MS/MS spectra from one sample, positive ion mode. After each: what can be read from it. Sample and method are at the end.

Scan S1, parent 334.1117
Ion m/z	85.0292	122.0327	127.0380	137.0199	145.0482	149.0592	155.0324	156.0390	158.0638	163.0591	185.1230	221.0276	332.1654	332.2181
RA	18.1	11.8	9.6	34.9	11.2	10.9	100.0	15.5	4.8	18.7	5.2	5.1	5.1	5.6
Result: Tentative composition C13H20NO9+. Observed at 1.1 min.
Fragment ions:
  127.0380 C6H7O3+
  145.0482 C6H9O4+
  149.0592 C9H9O2+
  155.0324 C7H7O4+
  163.0591 C6H11O5+
  221.0276 C7H9O8+

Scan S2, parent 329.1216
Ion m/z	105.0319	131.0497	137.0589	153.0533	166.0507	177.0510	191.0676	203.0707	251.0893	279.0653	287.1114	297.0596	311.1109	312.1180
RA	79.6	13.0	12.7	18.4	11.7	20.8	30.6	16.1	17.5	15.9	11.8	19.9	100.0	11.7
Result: Tentative composition C15H21O8+. This scan alone may not settle the call. Observed at 1.4 min.
Fragment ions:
  105.0319 C7H5O+
  137.0589 C8H9O2+
  153.0533 C8H9O3+
  251.0893 C13H15O5+
  287.1114 C13H19O7+
  311.1109 C15H19O7+
  312.1180 C15H20O7+•

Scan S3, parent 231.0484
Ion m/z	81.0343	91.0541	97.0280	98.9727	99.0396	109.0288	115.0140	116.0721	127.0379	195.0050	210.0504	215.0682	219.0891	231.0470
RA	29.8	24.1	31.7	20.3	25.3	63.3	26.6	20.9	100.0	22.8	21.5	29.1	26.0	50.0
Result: Tentative composition C9H11O7+. Observed at 1.4 min.

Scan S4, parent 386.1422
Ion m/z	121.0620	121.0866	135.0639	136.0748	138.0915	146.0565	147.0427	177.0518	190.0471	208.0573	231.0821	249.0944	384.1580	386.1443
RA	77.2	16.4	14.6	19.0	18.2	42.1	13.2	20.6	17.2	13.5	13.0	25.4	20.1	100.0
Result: Fragments with one fitting formula: 136.0748 C8H10NO+. Possible markers: 136.0748 (tyrosine immonium). Observed at 1.1 min.

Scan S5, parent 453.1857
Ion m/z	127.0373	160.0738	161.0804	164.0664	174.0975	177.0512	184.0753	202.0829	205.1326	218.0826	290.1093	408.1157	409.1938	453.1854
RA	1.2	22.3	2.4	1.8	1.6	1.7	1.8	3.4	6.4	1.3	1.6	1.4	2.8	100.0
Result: Tentative composition C21H29N2O9+. This scan alone may not settle the call. Observed at 1.4 min.
Structure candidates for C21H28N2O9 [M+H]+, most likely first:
  CN(C)CCc1c[nH]c2ccc(OC3OC(COC(=O)CC(=O)O)C(O)C(O)C3O)cc12 (in silico) (8%)
  CN(C)CCc1c[nH]c2cccc(OC3OC(COC(=O)CC(=O)O)C(O)C(O)C3O)c12 (in silico) (4%)
  not listed (88%)
Fragment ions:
  127.0373 C6H7O3+
  160.0738 C10H10NO+
  161.0804 C7H13O4+
  205.1326 C12H17N2O+
  409.1938 C20H29N2O7+
  453.1854 C21H29N2O9+ (precursor)

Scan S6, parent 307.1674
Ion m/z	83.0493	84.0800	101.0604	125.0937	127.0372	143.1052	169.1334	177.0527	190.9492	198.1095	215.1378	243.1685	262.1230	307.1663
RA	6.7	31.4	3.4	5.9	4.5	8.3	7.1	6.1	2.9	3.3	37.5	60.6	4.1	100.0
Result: Fragments with one fitting formula: 84.0800 C5H10N+. Possible markers: 84.0800 (lysine or pipecolate immonium). Ranked ion formulas (unconfirmed): C13H27N2O4S+ 0.09. Observed at 1.4 min.

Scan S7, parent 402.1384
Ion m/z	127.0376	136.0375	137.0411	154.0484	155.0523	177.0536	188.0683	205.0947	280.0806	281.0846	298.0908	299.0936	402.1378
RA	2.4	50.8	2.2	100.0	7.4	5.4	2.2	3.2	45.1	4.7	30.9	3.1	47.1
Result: Likely formula C17H23NO10 ([M+H]+, ion C17H24NO10+). Observed at 1.3 min.
Structure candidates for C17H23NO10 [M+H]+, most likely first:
  CC(C)(OC1OC(COC(=O)c2cc(N)ccc2O)C(O)C(O)C1O)C(=O)O (in silico) (16%)
  CC(CC(=O)O)OC1OC(COC(=O)c2cc(N)ccc2O)C(O)C(O)C1O (in silico) (3%)
  not listed (81%)
Fragment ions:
  136.0375 C7H6NO2+
  154.0484 C7H8NO3+
  177.0536 C10H9O3+
  298.0908 C13H16NO7+
  402.1378 C17H24NO10+ (precursor)

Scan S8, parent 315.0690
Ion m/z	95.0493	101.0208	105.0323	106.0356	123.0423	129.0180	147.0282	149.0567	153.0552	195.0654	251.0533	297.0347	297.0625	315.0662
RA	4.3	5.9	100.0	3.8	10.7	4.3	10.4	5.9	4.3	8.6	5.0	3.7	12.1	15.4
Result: Tentative composition C14H11N4O5+. This scan alone may not settle the call. Observed at 1.1 min.
Fragment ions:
  95.0493 C6H7O+
  105.0323 C7H5O+
  123.0423 C7H7O2+
  195.0654 C11H7N4+
  251.0533 C13H7N4O2+
  315.0662 C14H11N4O5+ (precursor)

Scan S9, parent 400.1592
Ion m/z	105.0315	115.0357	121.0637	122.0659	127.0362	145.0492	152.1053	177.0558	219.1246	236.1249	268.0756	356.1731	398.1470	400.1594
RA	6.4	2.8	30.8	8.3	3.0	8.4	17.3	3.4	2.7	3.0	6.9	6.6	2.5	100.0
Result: Fragments with one fitting formula: 121.0637 C8H9O+. Observed at 1.2 min.

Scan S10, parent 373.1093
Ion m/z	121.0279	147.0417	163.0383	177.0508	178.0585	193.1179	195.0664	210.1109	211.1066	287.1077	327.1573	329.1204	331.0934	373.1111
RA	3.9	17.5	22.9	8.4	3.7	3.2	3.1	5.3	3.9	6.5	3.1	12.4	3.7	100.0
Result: Precursor loses C3H2O3 to 287.1077. Observed at 1.4 min.

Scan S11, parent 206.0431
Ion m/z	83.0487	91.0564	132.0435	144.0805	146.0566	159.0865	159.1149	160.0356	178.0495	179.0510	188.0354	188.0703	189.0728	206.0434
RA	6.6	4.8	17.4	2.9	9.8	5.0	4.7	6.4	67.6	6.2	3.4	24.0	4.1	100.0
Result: The ion is C10H8NO4+. This scan alone may not settle the call. Observed at 1.4 min.

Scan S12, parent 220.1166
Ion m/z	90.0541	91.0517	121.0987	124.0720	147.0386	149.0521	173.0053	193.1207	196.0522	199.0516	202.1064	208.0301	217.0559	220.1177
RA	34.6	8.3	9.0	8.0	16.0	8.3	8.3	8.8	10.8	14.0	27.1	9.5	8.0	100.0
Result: Precursor loses H2O to 202.1064. Fragments with one fitting formula: 90.0541 C3H8NO2+. Observed at 1.3 min.

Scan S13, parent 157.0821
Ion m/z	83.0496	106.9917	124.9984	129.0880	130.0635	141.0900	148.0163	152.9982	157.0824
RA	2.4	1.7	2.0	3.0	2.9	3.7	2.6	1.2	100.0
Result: Tentative composition C6H14NaO3+. Another ion of the same compound would help confirm this. Observed at 1.3 min.

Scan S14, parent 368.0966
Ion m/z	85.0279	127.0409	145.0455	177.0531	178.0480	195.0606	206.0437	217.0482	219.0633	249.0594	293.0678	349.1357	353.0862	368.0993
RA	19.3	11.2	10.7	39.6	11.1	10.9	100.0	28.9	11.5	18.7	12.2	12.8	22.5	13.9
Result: Likely formula C16H17NO9 ([M+H]+, ion C16H18NO9+). This scan alone may not settle the call. Observed at 1.3 min.
Structure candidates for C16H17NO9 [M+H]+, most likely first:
  Xanthurenate-8-O-glucoside, O=C(O)c1cc(O)c2cccc(OC3OC(CO)C(O)C(O)C3O)c2n1 (15%)
  not listed (85%)
Fragment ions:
  85.0279 C4H5O2+
  127.0409 C9H5N+•
  177.0531 C10H9O3+
  178.0480 C9H8NO3+
  206.0437 C10H8NO4+
  217.0482 C12H9O4+
  219.0633 C12H11O4+
  249.0594 C9H13O8+

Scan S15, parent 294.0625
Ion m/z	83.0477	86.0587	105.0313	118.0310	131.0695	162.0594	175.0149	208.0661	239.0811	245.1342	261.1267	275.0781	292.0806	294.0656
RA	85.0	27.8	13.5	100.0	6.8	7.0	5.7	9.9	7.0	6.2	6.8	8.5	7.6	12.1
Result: Tentative composition C10H16NO7S+. Observed at 1.2 min.
Fragment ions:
  83.0477 C5H7O+
  86.0587 C4H8NO+
  118.0310 C4H8NOS+
  131.0695 C6H11O3+

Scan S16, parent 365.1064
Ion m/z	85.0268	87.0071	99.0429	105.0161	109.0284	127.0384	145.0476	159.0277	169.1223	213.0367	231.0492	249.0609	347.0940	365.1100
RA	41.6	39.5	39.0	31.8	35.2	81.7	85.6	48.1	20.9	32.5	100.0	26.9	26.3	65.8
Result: Precursor loses H2O to 347.0940. Fragments with one fitting formula: 159.0277 C6H7O5+, 127.0384 C6H7O3+, 87.0071 C3H3O3+. Observed at 1.4 min.

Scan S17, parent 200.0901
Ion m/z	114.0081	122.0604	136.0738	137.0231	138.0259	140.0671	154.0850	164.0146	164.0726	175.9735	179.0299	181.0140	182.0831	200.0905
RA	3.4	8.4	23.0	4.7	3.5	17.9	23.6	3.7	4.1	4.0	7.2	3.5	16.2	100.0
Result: The ion is C9H14NO4+. Observed at 1.1 min.

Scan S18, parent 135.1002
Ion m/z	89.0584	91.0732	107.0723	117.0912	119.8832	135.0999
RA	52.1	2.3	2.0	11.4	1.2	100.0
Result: Likely 2-(2-Ethoxyethoxy)ethanol, CCOCCOCCO (C6H14O3, [M+H]+). This scan alone may not settle the call. Observed at 1.3 min.
Structure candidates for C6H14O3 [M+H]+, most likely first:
  2-(2-Ethoxyethoxy)ethanol, CCOCCOCCO (70%)
  not listed (30%)
Fragment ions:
  89.0584 C4H9O2+
  135.0999 C6H15O3+ (precursor)

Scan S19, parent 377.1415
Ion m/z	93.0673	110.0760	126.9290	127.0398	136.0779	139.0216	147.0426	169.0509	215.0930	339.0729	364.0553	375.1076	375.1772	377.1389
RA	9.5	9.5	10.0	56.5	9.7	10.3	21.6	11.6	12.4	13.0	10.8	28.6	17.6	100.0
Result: Tentative composition C14H26NaO10+. Another ion of the same compound would help confirm this. Observed at 1.0 min.

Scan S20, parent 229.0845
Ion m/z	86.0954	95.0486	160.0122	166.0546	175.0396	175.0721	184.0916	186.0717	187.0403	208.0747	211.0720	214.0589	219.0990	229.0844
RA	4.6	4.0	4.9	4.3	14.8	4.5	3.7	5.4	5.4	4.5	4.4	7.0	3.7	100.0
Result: Fragments with one fitting formula: 95.0486 C6H7O+, 86.0954 C5H12N+. Possible markers: 86.0954 (leucine or isoleucine immonium). Observed at 1.2 min.

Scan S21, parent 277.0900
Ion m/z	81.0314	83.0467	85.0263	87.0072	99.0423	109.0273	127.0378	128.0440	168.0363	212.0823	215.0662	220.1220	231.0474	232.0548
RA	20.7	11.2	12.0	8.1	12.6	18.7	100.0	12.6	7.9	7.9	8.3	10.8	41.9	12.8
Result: Tentative composition C11H17O8+. Observed at 1.1 min.
Fragment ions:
  87.0072 C3H3O3+
  99.0423 C5H7O2+
  109.0273 C6H5O2+
  127.0378 C6H7O3+
  231.0474 C9H11O7+

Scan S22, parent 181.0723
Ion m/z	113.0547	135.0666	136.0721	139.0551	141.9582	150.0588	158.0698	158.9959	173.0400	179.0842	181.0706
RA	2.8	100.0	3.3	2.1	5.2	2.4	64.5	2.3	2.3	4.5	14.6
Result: Tentative composition C10H10N2Na+. Another ion of the same compound would help confirm this. Observed at 1.2 min.

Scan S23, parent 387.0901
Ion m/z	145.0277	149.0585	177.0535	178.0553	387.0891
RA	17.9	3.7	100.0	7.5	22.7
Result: [M+H]+ of C16H18O11; best candidate, uncertain: O-Feruloylgalactaric acid, COc1cc(C=CC(=O)OC(C(=O)O)C(O)C(O)C(O)C(=O)O)ccc1O. Observed at 1.4 min.
Structure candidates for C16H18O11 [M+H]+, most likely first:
  O-Feruloylgalactaric acid, COc1cc(C=CC(=O)OC(C(=O)O)C(O)C(O)C(O)C(=O)O)ccc1O (50%)
  not listed (50%)
Fragment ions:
  145.0277 C9H5O2+
  177.0535 C10H9O3+
  387.0891 C16H19O11+ (precursor)

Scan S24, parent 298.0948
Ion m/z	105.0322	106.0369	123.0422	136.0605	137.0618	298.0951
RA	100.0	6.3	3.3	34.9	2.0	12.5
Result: Likely 5'-methylthioadenosine, CSCC1OC(n2cnc3c(N)ncnc32)C(O)C1O (C11H15N5O3S, [M+H]+). Observed at 1.4 min.
Structure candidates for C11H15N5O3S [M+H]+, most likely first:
  5'-methylthioadenosine, CSCC1OC(n2cnc3c(N)ncnc32)C(O)C1O (77%)
  not listed (23%)
Fragment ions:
  105.0322 C7H5O+
  136.0605 C5H6N5+ protonated adenine
  298.0951 C11H16N5O3S+ (precursor)

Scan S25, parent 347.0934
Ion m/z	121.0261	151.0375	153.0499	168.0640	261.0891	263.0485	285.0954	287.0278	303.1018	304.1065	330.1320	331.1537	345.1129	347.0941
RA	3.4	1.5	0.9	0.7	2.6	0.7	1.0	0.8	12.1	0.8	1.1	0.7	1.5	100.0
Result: Tentative composition C12H20NaO10+. Observed at 1.1 min.
Fragment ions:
  151.0375 C8H7O3+
  303.1018 C11H20NaO8+
  347.0941 C12H20NaO10+ (precursor)

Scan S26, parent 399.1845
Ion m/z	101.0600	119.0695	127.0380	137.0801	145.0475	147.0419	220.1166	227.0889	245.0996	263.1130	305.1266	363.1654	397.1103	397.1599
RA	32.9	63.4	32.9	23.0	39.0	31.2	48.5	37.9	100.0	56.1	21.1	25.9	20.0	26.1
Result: Fragments with one fitting formula: 127.0380 C6H7O3+, 119.0695 C5H11O3+. Observed at 1.3 min.

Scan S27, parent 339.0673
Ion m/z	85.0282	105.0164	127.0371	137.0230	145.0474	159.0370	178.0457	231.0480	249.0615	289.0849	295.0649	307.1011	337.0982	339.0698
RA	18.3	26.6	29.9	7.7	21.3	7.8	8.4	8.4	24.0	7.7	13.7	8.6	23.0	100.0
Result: Fragments with one fitting formula: 85.0282 C4H5O2+. Observed at 1.1 min.

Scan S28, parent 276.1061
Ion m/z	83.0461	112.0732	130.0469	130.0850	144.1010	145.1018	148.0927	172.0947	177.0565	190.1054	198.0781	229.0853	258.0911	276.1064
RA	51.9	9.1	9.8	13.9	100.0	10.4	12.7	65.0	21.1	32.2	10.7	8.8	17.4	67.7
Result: Likely formula C11H17NO7 ([M+H]+, ion C11H18NO7+). Observed at 1.4 min.
Fragment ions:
  130.0850 C6H12NO2+
  144.1010 C7H14NO2+
  172.0947 C8H14NO3+
  190.1054 C8H16NO4+
  276.1064 C11H18NO7+ (precursor)

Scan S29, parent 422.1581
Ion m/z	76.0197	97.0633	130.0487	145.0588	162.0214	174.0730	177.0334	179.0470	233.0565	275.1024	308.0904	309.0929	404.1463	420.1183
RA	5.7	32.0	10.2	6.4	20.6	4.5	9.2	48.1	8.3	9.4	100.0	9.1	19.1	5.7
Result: Tentative composition C16H28N3O8S+. This scan alone may not settle the call. Observed at 1.2 min.
Fragment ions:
  97.0633 C6H9O+
  130.0487 C5H8NO3+
  145.0588 C5H9N2O3+
  162.0214 C5H8NO3S+
  233.0565 C8H13N2O4S+
  404.1463 C16H26N3O7S+

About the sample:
Source: Citrus sinensis
Instrument: maXis 4G
Preparation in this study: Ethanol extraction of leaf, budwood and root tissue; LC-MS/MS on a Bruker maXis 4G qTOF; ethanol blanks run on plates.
Health: Survivor
Genotype: rootstock Sour Orange
Setting: orchard grove
Disease rating: 2
Strain: Parson Brown scion
Material: Roots
Extract: ethanol
Data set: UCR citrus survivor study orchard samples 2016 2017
